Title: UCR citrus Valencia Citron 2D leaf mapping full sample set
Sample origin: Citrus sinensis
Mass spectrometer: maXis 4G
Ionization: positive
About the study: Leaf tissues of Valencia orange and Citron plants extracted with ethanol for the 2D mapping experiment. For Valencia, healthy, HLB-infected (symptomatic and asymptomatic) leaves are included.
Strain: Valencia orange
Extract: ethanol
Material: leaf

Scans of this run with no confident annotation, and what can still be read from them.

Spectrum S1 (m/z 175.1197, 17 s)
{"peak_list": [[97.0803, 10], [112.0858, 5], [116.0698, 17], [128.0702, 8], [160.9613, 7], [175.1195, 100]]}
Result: Tentatively Arginine, NC(N)=NCCCC(N)C(=O)O or a related isomer (C6H14N4O2, [M+H]+).

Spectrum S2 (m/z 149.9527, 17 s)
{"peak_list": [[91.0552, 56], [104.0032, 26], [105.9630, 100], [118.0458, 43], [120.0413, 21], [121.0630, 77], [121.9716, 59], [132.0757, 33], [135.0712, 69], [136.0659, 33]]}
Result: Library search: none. No confident formula. Precursor loses CO2 to 105.9630.

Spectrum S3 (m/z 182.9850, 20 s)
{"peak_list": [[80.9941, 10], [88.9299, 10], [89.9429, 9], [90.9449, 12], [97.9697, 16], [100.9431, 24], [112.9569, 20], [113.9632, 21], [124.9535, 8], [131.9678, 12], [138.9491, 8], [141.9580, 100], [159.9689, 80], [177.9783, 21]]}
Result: Likely inorganic or metal-containing ion. (p = 0.80)

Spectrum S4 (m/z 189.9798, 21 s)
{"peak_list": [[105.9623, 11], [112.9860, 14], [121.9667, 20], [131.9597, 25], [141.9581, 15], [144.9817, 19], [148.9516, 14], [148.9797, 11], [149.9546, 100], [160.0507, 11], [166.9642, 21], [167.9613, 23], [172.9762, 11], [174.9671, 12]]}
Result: Likely inorganic or metal-containing ion. A better scan would help confirm this. (p = 0.78)

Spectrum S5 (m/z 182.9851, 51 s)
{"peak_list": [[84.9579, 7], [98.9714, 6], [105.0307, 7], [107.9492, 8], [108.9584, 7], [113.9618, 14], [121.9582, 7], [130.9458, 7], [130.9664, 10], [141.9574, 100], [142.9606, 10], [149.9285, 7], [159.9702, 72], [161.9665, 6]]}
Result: Likely inorganic or metal-containing ion. A better scan would help confirm this. (p = 0.78)

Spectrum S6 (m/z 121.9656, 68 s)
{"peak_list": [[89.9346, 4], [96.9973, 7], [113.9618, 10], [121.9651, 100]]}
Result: Likely inorganic or metal-containing ion. A better scan would help confirm this. (p = 0.74)

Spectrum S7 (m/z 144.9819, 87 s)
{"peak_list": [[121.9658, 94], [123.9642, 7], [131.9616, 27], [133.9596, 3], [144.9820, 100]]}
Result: Likely inorganic or metal-containing ion. (p = 0.80)

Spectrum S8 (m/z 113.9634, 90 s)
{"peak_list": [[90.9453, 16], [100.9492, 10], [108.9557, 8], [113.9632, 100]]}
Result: Likely inorganic or metal-containing ion. A better scan would help confirm this. (p = 0.77)

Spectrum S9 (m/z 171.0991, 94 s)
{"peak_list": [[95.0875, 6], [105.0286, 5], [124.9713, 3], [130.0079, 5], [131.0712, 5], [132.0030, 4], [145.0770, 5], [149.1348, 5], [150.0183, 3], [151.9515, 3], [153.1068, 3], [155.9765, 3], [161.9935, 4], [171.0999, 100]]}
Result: The ion is C7H16NaO3+. This ion alone may not settle the call.

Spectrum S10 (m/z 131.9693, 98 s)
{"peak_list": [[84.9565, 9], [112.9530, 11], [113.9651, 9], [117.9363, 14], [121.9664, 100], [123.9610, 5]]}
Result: Likely inorganic or metal-containing ion. (p = 0.80)

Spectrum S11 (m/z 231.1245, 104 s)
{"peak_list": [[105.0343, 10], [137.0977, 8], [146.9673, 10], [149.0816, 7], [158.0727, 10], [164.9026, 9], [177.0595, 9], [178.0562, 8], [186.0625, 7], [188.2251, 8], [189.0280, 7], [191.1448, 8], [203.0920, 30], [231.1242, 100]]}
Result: Best ion formula, uncertain: C12H15N4O+. A better scan would help confirm this.

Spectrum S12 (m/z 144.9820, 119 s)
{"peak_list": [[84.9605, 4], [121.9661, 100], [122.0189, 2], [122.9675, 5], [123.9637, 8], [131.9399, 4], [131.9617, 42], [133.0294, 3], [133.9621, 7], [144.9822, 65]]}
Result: Likely inorganic or metal-containing ion. (p = 0.80)

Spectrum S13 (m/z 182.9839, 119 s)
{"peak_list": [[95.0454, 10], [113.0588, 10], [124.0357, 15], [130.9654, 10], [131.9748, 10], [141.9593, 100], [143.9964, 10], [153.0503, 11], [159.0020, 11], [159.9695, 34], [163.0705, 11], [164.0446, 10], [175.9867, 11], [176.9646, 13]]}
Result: Likely inorganic or metal-containing ion. A better scan would help confirm this. (p = 0.78)

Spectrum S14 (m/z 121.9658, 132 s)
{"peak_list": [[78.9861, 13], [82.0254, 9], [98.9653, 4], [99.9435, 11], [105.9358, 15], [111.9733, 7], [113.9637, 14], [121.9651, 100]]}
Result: Likely inorganic or metal-containing ion. A better scan would help confirm this. (p = 0.77)

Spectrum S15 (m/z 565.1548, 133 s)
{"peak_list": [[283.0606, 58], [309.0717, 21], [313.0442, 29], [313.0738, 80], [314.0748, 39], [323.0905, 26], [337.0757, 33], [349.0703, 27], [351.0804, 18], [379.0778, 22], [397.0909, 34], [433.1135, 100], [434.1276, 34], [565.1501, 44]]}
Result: [M+H]+ of C26H28O14; probably Isovitexin 2''-O-arabinoside, O=c1cc(-c2ccc(O)cc2)oc2cc(O)c(C3OC(CO)C(O)C(O)C3OC3OCC(O)C(O)C3O)c(O)c12 or a near isomer. (p = 0.73).
Peak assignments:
283.0606: C16H11O5+
313.0738: C10H17O11+
323.0905: C19H15O5+
337.0757: C12H17O11+
397.0909: C21H17O8+
433.1135: C21H21O10+
565.1501: C26H29O14+ precursor
Structure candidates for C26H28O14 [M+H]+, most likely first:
Isovitexin 2''-O-arabinoside, O=c1cc(-c2ccc(O)cc2)oc2cc(O)c(C3OC(CO)C(O)C(O)C3OC3OCC(O)C(O)C3O)c(O)c12 6%
O=c1cc(-c2ccc(O)cc2)oc2c(C3OC(CO)C(O)C(O)C3OC3OC(CO)C(O)C3O)c(O)cc(O)c12 4%
not listed 90%

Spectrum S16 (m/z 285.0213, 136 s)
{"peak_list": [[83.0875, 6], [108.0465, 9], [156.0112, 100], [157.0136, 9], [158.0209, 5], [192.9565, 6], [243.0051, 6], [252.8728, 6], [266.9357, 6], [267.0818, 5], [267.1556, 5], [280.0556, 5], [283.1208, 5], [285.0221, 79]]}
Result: [M+H]+ of C10H9ClN4O2S; best candidate, uncertain: Sulfachloropyridazine, Nc1ccc(S(=O)(=O)Nc2ccc(Cl)nn2)cc1. Likely class: Benzene and substituted derivatives. (p = 0.56).
Peak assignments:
156.0112: C6H6NO2S+
285.0221: C10H10ClN4O2S+ precursor
Structure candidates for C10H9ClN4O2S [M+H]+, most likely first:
Sulfachloropyridazine, Nc1ccc(S(=O)(=O)Nc2ccc(Cl)nn2)cc1 56%
Sulfaclozine, Nc1ccc(S(=O)(=O)Nc2cncc(Cl)n2)cc1 34%
not listed 10%

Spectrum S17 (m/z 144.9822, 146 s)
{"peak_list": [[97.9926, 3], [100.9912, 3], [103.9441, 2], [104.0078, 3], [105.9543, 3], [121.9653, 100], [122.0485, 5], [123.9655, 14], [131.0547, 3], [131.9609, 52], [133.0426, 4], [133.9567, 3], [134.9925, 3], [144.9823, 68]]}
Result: Likely inorganic or metal-containing ion. (p = 0.80)

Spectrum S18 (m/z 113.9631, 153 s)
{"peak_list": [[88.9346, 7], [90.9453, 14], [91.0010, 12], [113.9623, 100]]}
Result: Likely inorganic or metal-containing ion. A better scan would help confirm this. (p = 0.77)

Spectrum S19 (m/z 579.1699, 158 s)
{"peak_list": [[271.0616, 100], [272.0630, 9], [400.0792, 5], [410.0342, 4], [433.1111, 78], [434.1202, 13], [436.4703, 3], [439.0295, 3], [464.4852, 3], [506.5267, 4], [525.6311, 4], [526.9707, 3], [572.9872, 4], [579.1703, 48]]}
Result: Tentatively Isorhoifolin, CC1OC(OCC2OC(Oc3cc(O)c4c(=O)cc(-c5ccc(O)cc5)oc4c3)C(O)C(O)C2O)C(O)C(O)C1O or a related isomer (C27H30O14, [M+H]+). (p = 0.65).
Peak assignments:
271.0616: C15H11O5+
433.1111: C21H21O10+
579.1703: C27H31O14+ precursor
Structure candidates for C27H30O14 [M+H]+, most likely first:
Isorhoifolin, CC1OC(OCC2OC(Oc3cc(O)c4c(=O)cc(-c5ccc(O)cc5)oc4c3)C(O)C(O)C2O)C(O)C(O)C1O 65%
not listed 35%

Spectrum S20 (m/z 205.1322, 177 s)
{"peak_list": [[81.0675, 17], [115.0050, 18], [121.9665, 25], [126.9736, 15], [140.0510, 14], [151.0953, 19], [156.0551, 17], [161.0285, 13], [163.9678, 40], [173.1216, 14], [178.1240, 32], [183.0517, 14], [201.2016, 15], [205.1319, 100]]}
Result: The ion is C10H18N2NaO+. A better scan would help confirm this. Some main peaks are unassigned, so the spectrum may be mixed.

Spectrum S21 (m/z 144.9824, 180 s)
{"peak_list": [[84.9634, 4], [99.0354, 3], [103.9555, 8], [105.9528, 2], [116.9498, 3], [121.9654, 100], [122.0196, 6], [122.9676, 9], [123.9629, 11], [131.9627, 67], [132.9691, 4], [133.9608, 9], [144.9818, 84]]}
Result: Best ion formula, uncertain: C5H2N2NaS+. A better scan would help confirm this. Some main peaks are unassigned, so the spectrum may be mixed.

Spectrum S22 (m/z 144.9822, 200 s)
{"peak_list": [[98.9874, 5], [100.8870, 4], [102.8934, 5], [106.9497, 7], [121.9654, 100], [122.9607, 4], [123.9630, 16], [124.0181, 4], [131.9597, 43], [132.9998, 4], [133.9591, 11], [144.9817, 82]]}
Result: Likely inorganic or metal-containing ion. (p = 0.80)

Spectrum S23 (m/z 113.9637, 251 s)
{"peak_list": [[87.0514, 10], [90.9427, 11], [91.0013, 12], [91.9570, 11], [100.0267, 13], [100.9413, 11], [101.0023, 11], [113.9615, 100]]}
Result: Likely inorganic or metal-containing ion. A better scan would help confirm this. (p = 0.75)

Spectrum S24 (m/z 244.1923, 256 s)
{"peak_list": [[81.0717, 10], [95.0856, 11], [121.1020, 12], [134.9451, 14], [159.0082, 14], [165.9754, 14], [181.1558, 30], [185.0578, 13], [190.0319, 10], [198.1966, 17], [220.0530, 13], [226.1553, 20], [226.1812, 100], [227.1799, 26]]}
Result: C13H26NO3+; most likely C13H25NO3 as [M+H]+. No structure assigned. Some main peaks are unassigned, so the spectrum may be mixed.

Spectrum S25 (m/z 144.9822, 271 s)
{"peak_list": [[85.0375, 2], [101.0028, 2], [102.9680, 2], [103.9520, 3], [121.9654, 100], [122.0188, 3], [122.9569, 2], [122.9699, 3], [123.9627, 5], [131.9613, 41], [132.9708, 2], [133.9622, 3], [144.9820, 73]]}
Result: Likely inorganic or metal-containing ion. (p = 0.80)

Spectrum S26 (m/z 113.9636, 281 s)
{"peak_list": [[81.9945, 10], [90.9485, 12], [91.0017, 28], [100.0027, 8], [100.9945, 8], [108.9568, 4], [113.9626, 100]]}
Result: Likely inorganic or metal-containing ion. A better scan would help confirm this. (p = 0.59)

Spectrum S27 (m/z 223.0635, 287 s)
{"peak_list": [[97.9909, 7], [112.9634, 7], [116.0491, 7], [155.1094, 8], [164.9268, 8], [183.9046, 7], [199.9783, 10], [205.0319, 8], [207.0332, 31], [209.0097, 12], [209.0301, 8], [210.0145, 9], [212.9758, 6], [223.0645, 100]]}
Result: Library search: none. No confident formula.

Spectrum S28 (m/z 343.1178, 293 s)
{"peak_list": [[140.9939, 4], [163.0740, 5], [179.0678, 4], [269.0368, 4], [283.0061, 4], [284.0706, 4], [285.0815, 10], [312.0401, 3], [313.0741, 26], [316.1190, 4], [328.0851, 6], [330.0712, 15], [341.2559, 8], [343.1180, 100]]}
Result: C19H19O6+; most likely C19H18O6 as [M+H]+. No structure assigned.

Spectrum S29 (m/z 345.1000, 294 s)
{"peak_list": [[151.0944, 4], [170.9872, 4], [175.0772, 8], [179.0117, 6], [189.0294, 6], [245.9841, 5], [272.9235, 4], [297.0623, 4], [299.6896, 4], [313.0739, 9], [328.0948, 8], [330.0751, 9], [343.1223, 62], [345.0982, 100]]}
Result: The ion is C18H17O7+. A better scan would help confirm this.
